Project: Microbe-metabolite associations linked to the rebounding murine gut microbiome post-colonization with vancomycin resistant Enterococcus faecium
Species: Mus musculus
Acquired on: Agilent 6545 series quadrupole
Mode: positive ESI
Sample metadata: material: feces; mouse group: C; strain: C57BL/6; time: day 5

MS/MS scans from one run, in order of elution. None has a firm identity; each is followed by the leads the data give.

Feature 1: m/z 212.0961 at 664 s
41.0384=12 (C3H5+ (loss of C4H13NO4S));45.0328=5 (C2H5O+ (loss of C5H13NO3S));46.0649=5 (C2H8N+ (loss of C5H10O4S));58.0649=11 (C3H8N+ (loss of C4H10O4S));59.0488=10 (C3H7O+ (loss of C4H11NO3S));70.0653=2 (C4H8N+ (loss of C3H10O4S));72.0805=24 (C4H10N+ (loss of C3H8O4S));88.0755=4 (C4H10NO+ (loss of C3H8O3S))
90.0912=40 (C4H12NO+ (loss of C3H6O3S));109.0760=2;123.0109=38 (C3H7O3S+ (loss of C4H11NO));130.1219=2;168.0687=17 (C5H14NO3S+ (loss of C2H4O));184.0972=4;212.0951=100 (C7H18NO4S+ (precursor))
The ion is C7H18NO4S+. Likely class: Organic sulfonic acids and derivatives. (p = 1.00).
Possible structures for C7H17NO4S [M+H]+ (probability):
- C[N+](C)(CCO)CCCS(=O)(=O)[O-] (30%)
- something else (70%)

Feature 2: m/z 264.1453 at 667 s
41.0382=15 (C3H5+);42.0334=12 (C2H4N+);43.0173=25 (C2H3O+);43.0414=19;43.0537=10 (C3H7+);45.0569=28;53.0380=13 (C4H5+);55.0539=84 (C4H7+)
56.0492=25 (C3H6N+);57.0207=34;57.0323=20;57.0571=8;67.0535=12 (C5H7+ (loss of C6H15NO6));70.0644=10 (C4H8N+ (loss of C7H14O6));71.0366=13;71.0495=9 (C4H7O+ (loss of C7H15NO5))
71.0732=16;72.0442=81 (C3H6NO+ (loss of C8H16O5));72.0802=55 (C4H10N+ (loss of C7H12O6));73.0517=51;80.0493=9 (C5H6N+ (loss of C6H16O6));81.0335=100 (C5H5O+ (loss of C6H17NO5));82.0646=14 (C5H8N+ (loss of C6H14O6));83.0493=34 (C5H7O+ (loss of C6H15NO5))
84.0801=43 (C5H10N+ (loss of C6H12O6));85.0279=8 (C4H5O2+ (loss of C7H17NO4));85.0521=20;91.0540=12 (C7H7+ (loss of C4H15NO6));96.0436=26 (C5H6NO+ (loss of C6H16O5));98.0596=27 (C5H8NO+ (loss of C6H14O5));108.0801=9 (C7H10N+ (loss of C4H12O6));110.0961=17 (C7H12N+ (loss of C4H10O6))
111.0450=9;127.0620=17;145.0727=49;200.1272=10 (C10H18NO3+ (loss of CH2O2 + H2O))
Ion formula probably C11H22NO6+. (p = 0.54)

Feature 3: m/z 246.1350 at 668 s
72.0820=4;81.0332=22 (C5H5O+ (loss of C6H15NO4));84.0447=3;114.0539=4 (C5H8NO2+ (loss of C6H12O3));118.0851=10 (C5H12NO2+ (loss of C6H8O3));129.0540=15 (C6H9O3+ (loss of C5H11NO2));145.0735=19;147.0766=8
158.0813=3;167.0806=3;182.1173=5 (C10H16NO2+ (loss of CH2O2 + H2O));198.1123=8 (C10H16NO3+ (loss of CH4O2));200.1280=97 (C10H18NO3+ (loss of CH2O2));210.1129=17 (C11H16NO3+ (loss of 2 H2O));218.1383=11 (C10H20NO4+ (loss of CO));228.0850=3
228.1234=13 (C11H18NO4+ (loss of H2O));229.1181=6;246.1324=100 (C11H20NO5+ (precursor))
Ion formula probably C11H20NO5+. Likely class: Carboxylic acids and derivatives. (p = 0.80)

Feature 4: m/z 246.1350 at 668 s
45.0564=6;57.0325=7 (C3H5O+ (loss of C8H15NO4));72.0437=5 (C3H6NO+ (loss of C8H14O4));72.0815=25 (C4H10N+ (loss of C7H10O5));73.0509=18;81.0339=46 (C5H5O+ (loss of C6H15NO4));82.0630=5;84.0791=10
87.0436=4 (C4H7O2+ (loss of C7H13NO3));97.0261=4;99.0442=6 (C5H7O2+ (loss of C6H13NO3));110.0618=7;111.0459=7;115.0749=4;122.0603=4 (C7H8NO+ (loss of C4H12O4));127.0591=5
129.0539=14 (C6H9O3+ (loss of C5H11NO2));140.1072=5 (C8H14NO+ (loss of C3H6O4));141.1105=4;145.0729=83;147.0791=5;152.1067=25 (C9H14NO+ (loss of C2H6O4));156.1008=6 (C8H14NO2+ (loss of C3H6O3));164.1043=4
167.0802=4;170.0801=4;180.0653=5 (C9H10NO3+ (loss of C2H10O2));182.1186=12;183.1036=4;186.1112=5 (C9H16NO3+ (loss of C2H4O2));200.0707=4;200.1273=100 (C10H18NO3+ (loss of CH2O2))
201.1129=4;210.1123=5 (C11H16NO3+ (loss of 2 H2O));228.1248=5;246.1333=12 (C11H20NO5+ (precursor))
C11H20NO5+; most likely C11H19NO5 as [M+H]+. No structure assigned. Likely class: Carboxylic acids and derivatives. (p = 0.76)

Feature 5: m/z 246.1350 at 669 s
41.0381=46 (C3H5+);43.0172=40 (C2H3O+);43.0414=19;44.0486=18 (C2H6N+);45.0580=29;46.0276=12;53.0379=32 (C4H5+ (loss of C7H15NO5));55.0534=100 (C4H7+ (loss of C7H13NO5))
56.0488=18 (C3H6N+ (loss of C8H14O5));57.0199=38;65.0384=13 (C5H5+ (loss of C6H15NO5));68.0497=20 (C4H6N+ (loss of C7H14O5));69.0341=16 (C4H5O+ (loss of C7H15NO4));69.0692=12 (C5H9+ (loss of C6H11NO5));72.0438=65 (C3H6NO+ (loss of C8H14O4));72.0794=21
73.0282=17 (C3H5O2+ (loss of C8H15NO3));73.0507=17;81.0334=65 (C5H5O+ (loss of C6H15NO4));81.0555=14;82.0647=15 (C5H8N+ (loss of C6H12O5));83.0471=11;84.0442=46 (C4H6NO+ (loss of C7H14O4));84.0799=21 (C5H10N+ (loss of C6H10O5))
85.0512=25;96.0440=15 (C5H6NO+ (loss of C6H14O4));98.0600=23 (C5H8NO+ (loss of C6H12O4));100.0756=11 (C5H10NO+ (loss of C6H10O4));102.0897=11;108.0812=12 (C7H10N+ (loss of C4H10O5));112.0758=20 (C6H10NO+ (loss of C5H10O4));120.0645=21 (C4H10NO3+ (loss of C7H10O2))
122.0596=12 (C7H8NO+ (loss of C4H12O4));126.0534=15;145.0737=15;182.1171=11 (C10H16NO2+ (loss of CH2O2 + H2O))
C11H20NO5+; most likely C11H19NO5 as [M+H]+. No structure assigned. Likely class: Carboxylic acids and derivatives. This scan alone may not settle the call. (p = 0.73)

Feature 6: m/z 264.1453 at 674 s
41.0383=13 (C3H5+);42.0331=13 (C2H4N+);43.0174=19 (C2H3O+);43.0411=11;45.0326=14 (C2H5O+);45.0569=44;53.0377=18 (C4H5+);55.0540=93 (C4H7+)
56.0490=27 (C3H6N+);57.0205=28;57.0335=24 (C3H5O+);57.0692=15 (C4H9+);61.0275=16 (C2H5O2+);67.0533=24 (C5H7+ (loss of C6H15NO6));69.0331=22 (C4H5O+ (loss of C7H17NO5));70.0650=17 (C4H8N+ (loss of C7H14O6))
71.0119=13 (C3H3O2+ (loss of C8H19NO4));71.0363=25;71.0470=12;71.0712=12;72.0444=100 (C3H6NO+ (loss of C8H16O5));72.0806=61 (C4H10N+ (loss of C7H12O6));73.0521=73;80.0501=22 (C5H6N+ (loss of C6H16O6))
81.0332=98 (C5H5O+ (loss of C6H17NO5));83.0489=49 (C5H7O+ (loss of C6H15NO5));84.0803=100 (C5H10N+ (loss of C6H12O6));85.0282=23 (C4H5O2+ (loss of C7H17NO4));85.0510=28;96.0441=53 (C5H6NO+ (loss of C6H16O5));98.0595=37 (C5H8NO+ (loss of C6H14O5));110.0956=15 (C7H12N+ (loss of C4H10O6))
112.0758=17 (C6H10NO+ (loss of C5H12O5));127.0615=12;145.0725=38;200.1289=11
Ion formula probably C11H22NO6+. (p = 0.54)

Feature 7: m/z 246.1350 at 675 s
59.0596=3;72.0797=15 (C4H10N+ (loss of C7H10O5));81.0339=25 (C5H5O+ (loss of C6H15NO4));83.0494=3;111.0445=4;118.0864=4 (C5H12NO2+ (loss of C6H8O3));129.0548=8 (C6H9O3+ (loss of C5H11NO2));133.0634=4
138.0533=3;145.0735=18;147.0764=5;152.1065=4;182.1169=5 (C10H16NO2+ (loss of CH2O2 + H2O));198.1111=14 (C10H16NO3+ (loss of CH4O2));200.1277=100 (C10H18NO3+ (loss of CH2O2));210.1129=23 (C11H16NO3+ (loss of 2 H2O))
218.1400=10;228.0623=3;228.0891=10;228.1264=9;229.1168=8;246.1333=96 (C11H20NO5+ (precursor))
Ion formula probably C11H20NO5+. Likely class: Carboxylic acids and derivatives. (p = 0.80)

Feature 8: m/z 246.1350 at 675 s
53.0388=3;55.0536=5 (C4H7+ (loss of C7H13NO5));57.0329=4 (C3H5O+ (loss of C8H15NO4));62.0588=5;70.0652=5 (C4H8N+ (loss of C7H12O5));72.0420=4;72.0805=16 (C4H10N+ (loss of C7H10O5));73.0517=11
81.0338=44 (C5H5O+ (loss of C6H15NO4));83.0478=7;86.0952=5;96.0437=3;98.0610=5;102.0531=5;110.0968=4;111.0418=6
123.0548=3;127.0631=7;129.0541=13 (C6H9O3+ (loss of C5H11NO2));144.0619=3;145.0730=62;146.0792=6;152.1071=20 (C9H14NO+ (loss of C2H6O4));154.0857=3
158.0814=4 (C7H12NO3+ (loss of C4H8O2));164.0665=3;168.0832=6;168.0975=4;182.1182=11;200.0709=7;200.1281=100 (C10H18NO3+ (loss of CH2O2));210.1106=5
228.0916=6;246.1346=15 (C11H20NO5+ (precursor))
C11H20NO5+; most likely C11H19NO5 as [M+H]+. No structure assigned. Likely class: Carboxylic acids and derivatives. (p = 0.76)

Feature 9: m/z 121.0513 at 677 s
52.0178=3 (C3H2N+ (loss of C2H3N3));67.0288=11 (C3H3N2+ (loss of C2H2N2));94.0399=47 (C4H4N3+ (loss of HCN));121.0507=100 (C5H5N4+ (precursor))
[M+H]+ of C5H4N4, probably Purine, c1ncc2nc[nH]c2n1. (p = 0.86).
Possible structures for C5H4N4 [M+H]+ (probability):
- Purine, c1ncc2nc[nH]c2n1 (86%)
- something else (14%)

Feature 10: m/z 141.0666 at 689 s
68.0491=5 (C4H6N+ (loss of C2H3NO2));81.0445=100 (C4H5N2+ (*Cc1c[nH]cn1));95.0602=49 (C5H7N2+ (loss of CH2O2));97.0475=6;123.0552=21 (C6H7N2O+ (loss of H2O))
[M+H]+ of C6H8N2O2, probably imidazole propionate, O=C(O)CCc1c[nH]cn1. Likely class: Azoles. (p = 0.71).
Possible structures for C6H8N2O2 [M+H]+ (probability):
- imidazole propionate, O=C(O)CCc1c[nH]cn1 (71%)
- something else (29%)

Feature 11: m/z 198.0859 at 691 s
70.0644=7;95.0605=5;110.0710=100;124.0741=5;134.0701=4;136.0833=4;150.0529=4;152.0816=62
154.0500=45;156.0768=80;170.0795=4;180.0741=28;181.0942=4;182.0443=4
Losses from the precursor: H2O to 180.0741. Small ions: 156.0768 C6H10N3O2+, 154.0500 C7H8NO3+, 152.0816 C7H10N3O+, 110.0710 C5H8N3+, 95.0605 C5H7N2+. Commonly read as 110.0710 (histidine immonium), though other structures fit.

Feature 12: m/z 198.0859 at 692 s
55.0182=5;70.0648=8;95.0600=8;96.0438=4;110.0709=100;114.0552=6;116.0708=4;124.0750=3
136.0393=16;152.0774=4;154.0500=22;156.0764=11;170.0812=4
Small ions: 156.0764 C6H10N3O2+, 154.0500 C7H8NO3+, 114.0552 C5H8NO2+, 110.0709 C5H8N3+, 95.0600 C5H7N2+, 70.0648 C4H8N+. Commonly read as 110.0709 (histidine immonium), though other structures fit.

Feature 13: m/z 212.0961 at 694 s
41.0381=12 (C3H5+ (loss of C4H13NO4S));45.0329=4 (C2H5O+ (loss of C5H13NO3S));46.0648=5 (C2H8N+ (loss of C5H10O4S));58.0647=12 (C3H8N+ (loss of C4H10O4S));59.0489=11 (C3H7O+ (loss of C4H11NO3S));72.0805=25 (C4H10N+ (loss of C3H8O4S));88.0753=4 (C4H10NO+ (loss of C3H8O3S));90.0911=39 (C4H12NO+ (loss of C3H6O3S))
96.0434=1;123.0108=37 (C3H7O3S+ (loss of C4H11NO));168.0686=19 (C5H14NO3S+ (loss of C2H4O));212.0952=100 (C7H18NO4S+ (precursor))
The ion is C7H18NO4S+. Likely class: Organic sulfonic acids and derivatives. (p = 1.00).
Possible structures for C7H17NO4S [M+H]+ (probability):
- C[N+](C)(CCO)CCCS(=O)(=O)[O-] (30%)
- something else (70%)

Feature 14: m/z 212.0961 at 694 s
41.0381=48 (C3H5+ (loss of C4H13NO4S));42.0333=3;44.0492=16 (C2H6N+ (loss of C5H12O4S));45.0331=22 (C2H5O+ (loss of C5H13NO3S));46.0648=11 (C2H8N+ (loss of C5H10O4S));58.0647=100 (C3H8N+ dimethyliminium);59.0489=7 (C3H7O+ (loss of C4H11NO3S));70.0644=4 (C4H8N+ (loss of C3H10O4S))
72.0804=24 (C4H10N+ (loss of C3H8O4S));88.0754=12 (C4H10NO+ (loss of C3H8O3S));123.0108=5 (C3H7O3S+ (loss of C4H11NO))
[M]+ of C7H18NO4S, probably C[N+](C)(CCO)CCCS(=O)(=O)[O-]. Likely class: Organic sulfonic acids and derivatives. (p = 0.81).
Possible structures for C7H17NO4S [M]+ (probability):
- C[N+](C)(CCO)CCCS(=O)(=O)[O-] (81%)
- something else (19%)

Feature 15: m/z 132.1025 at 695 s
41.0375=9;43.0538=53 (C3H7+ (loss of C3H7NO2));44.0491=79 (C2H6N+ (loss of C4H8O2));55.0554=5;58.0647=68 (C3H8N+ (loss of C3H6O2));59.0725=98;60.0436=3;62.9286=13
69.0696=11 (C5H9+ (loss of CH5NO2));86.0960=100 (C5H12N+ (loss of CH2O2));132.1010=24 (C6H14NO2+ (precursor))
Tentatively Leucine, CC(C)CC(N)C(=O)O or a related isomer (C6H13NO2, [M+H]+). Likely class: Carboxylic acids and derivatives. (p = 0.61).
Possible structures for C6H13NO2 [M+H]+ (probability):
- Leucine, CC(C)CC(N)C(=O)O (61%)
- something else (39%)

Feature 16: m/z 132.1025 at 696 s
41.0379=24 (C3H5+ (loss of C3H9NO2));43.0419=5;43.0541=24 (C3H7+ (loss of C3H7NO2));44.0489=30 (C2H6N+ (loss of C4H8O2));45.0344=4 (C2H5O+ (loss of C4H9NO));51.0222=3;58.0648=100 (C3H8N+ (loss of C3H6O2));59.0733=4
62.9285=9;72.0799=3
Tentatively Leucine, CC(C)CC(N)C(=O)O or a related isomer (C6H13NO2, [M+H]+). Likely class: Carboxylic acids and derivatives. (p = 0.69).
Possible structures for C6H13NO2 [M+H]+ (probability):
- Leucine, CC(C)CC(N)C(=O)O (69%)
- Norleucine, CCCCC(N)C(=O)O (3%)
- something else (28%)
